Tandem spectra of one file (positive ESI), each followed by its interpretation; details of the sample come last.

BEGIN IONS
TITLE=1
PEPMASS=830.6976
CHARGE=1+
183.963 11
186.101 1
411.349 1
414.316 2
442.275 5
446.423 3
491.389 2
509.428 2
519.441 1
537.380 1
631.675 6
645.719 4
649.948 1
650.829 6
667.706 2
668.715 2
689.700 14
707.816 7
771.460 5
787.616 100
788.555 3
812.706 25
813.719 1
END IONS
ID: Composition C48H97NO7P+; not identified further. A better scan would help confirm this. Some main peaks are unassigned, so the spectrum may be mixed. RT = 62.6 min

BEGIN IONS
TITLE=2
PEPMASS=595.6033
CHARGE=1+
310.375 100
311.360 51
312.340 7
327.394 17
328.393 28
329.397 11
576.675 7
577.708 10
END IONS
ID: Best ion formula, uncertain: C38H77N2O2+. The selected precursor is its M+2 isotope peak. RT = 62.7 min

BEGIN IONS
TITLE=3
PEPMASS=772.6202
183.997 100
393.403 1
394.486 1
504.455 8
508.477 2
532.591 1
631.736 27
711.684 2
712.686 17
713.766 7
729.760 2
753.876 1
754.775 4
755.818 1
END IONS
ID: Best ion formula, uncertain: C44H87NO7P+. Some main peaks are unassigned, so the spectrum may be mixed. RT = 62.8 min

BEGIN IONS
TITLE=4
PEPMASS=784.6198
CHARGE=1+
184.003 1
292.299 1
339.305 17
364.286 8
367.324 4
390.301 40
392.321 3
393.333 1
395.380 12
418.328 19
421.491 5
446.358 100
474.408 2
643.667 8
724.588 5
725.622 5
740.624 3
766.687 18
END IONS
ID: Best ion formula, uncertain: C45H87NO7P+. RT = 63.0 min

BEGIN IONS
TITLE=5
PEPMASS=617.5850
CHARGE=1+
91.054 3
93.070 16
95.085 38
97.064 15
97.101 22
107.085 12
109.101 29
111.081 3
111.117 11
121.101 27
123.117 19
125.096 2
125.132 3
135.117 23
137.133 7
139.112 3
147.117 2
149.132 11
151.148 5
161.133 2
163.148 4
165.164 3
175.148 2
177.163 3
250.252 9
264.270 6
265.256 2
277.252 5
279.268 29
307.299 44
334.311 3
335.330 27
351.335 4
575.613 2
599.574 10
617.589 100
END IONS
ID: Mass differences fit H2O to 599.574. Best ion formula, uncertain: C41H77O3+. A better scan would help confirm this. RT = 63.0 min

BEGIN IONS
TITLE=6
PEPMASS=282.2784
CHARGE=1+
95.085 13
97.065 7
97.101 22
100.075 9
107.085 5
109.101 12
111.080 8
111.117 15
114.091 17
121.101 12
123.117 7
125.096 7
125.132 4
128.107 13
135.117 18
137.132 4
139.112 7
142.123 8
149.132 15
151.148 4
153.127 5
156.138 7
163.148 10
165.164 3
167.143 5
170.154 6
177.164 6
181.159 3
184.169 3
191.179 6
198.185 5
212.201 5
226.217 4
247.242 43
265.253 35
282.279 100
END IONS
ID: Mass differences fit NH3 to 265.253, H2O + NH3 to 247.242. A weak lead: FA 18:1 amide, C18H35NO, [M+H]+. RT = 63.1 min

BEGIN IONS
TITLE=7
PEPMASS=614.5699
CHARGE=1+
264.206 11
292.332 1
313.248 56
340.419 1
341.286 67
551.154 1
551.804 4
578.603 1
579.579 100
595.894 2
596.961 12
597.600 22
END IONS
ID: Composition C37H76NO5+; not identified further. A better scan would help confirm this. Some main peaks are unassigned, so the spectrum may be mixed. RT = 63.2 min

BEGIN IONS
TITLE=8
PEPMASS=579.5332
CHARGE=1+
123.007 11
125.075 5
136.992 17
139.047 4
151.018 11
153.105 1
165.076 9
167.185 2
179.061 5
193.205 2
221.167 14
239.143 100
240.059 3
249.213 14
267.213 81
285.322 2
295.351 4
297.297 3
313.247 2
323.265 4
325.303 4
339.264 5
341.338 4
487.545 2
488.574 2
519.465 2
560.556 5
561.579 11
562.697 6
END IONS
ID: Composition C37H71O4+; not identified further. A better scan would help confirm this. RT = 63.2 min

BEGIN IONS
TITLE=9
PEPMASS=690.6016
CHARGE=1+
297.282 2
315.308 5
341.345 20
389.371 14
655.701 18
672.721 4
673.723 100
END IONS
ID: Composition C43H80NO5+; not identified further. A better scan would help confirm this. Some main peaks are unassigned, so the spectrum may be mixed. RT = 63.2 min

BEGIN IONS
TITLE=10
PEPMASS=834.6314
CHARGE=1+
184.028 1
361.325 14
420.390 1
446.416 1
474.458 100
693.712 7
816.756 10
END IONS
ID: Best ion formula, uncertain: C49H89NO7P+. A better scan would help confirm this. RT = 63.3 min

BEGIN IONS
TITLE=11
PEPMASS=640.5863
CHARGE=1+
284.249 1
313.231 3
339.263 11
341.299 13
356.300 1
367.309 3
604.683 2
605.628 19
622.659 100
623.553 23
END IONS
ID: Best ion formula, uncertain: C39H78NO5+. Some main peaks are unassigned, so the spectrum may be mixed. RT = 63.3 min

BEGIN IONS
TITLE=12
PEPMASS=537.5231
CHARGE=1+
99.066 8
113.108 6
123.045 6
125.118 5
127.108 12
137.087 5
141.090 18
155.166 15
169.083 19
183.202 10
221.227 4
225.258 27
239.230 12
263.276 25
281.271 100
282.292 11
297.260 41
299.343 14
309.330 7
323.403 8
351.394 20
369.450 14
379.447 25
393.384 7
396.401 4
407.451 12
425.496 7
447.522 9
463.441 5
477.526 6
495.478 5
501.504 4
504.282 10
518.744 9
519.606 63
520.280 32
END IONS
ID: Low-mass fragments fit 123.045 C7H7O2+, 113.108 C6H13N2+, 99.066 C3H7N4+. RT = 63.3 min

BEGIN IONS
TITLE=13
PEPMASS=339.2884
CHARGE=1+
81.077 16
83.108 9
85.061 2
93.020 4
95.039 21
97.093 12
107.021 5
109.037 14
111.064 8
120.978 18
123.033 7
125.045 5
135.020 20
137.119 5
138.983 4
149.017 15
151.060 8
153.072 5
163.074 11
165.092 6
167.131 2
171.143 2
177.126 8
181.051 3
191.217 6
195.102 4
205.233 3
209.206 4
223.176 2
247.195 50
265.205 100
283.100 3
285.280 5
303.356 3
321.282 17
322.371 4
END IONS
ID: Composition C21H39O3+; not identified further. A better scan would help confirm this. Some main peaks are unassigned, so the spectrum may be mixed. RT = 63.4 min

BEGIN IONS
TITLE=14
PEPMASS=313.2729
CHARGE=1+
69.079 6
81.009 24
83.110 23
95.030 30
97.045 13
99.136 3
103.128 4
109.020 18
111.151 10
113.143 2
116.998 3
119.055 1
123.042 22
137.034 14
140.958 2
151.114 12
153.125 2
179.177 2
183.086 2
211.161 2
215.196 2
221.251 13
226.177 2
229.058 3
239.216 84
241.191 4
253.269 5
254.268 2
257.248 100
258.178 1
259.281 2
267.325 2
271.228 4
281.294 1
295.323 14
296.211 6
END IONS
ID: Best ion formula, uncertain: C19H37O3+. Some main peaks are unassigned, so the spectrum may be mixed. RT = 63.4 min

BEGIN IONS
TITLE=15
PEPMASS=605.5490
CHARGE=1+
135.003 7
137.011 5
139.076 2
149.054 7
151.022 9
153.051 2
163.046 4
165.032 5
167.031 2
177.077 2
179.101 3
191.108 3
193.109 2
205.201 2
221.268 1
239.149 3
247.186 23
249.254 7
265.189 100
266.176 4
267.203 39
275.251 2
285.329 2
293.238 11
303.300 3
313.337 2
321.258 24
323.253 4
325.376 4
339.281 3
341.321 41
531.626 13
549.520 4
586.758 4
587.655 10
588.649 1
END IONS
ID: Composition C39H73O4+; not identified further. A better scan would help confirm this. RT = 63.4 min

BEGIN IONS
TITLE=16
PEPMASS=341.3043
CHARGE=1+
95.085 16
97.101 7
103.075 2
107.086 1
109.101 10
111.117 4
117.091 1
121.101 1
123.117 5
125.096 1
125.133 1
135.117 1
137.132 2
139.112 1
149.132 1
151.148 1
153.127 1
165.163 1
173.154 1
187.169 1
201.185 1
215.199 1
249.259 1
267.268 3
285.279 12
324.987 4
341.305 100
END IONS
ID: A weak lead: MG 18:0, C21H42O4, [M+H-H2O]+. RT = 63.4 min

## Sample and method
Source: Homo sapiens
Instrument: LTQ Orbitrap Velos
Treatment: MERS-CoV expressing RFP infection
Material: Calu-3 2B4 cells
Method: lipidomics, positive mode
Time: 12 hours
Dataset: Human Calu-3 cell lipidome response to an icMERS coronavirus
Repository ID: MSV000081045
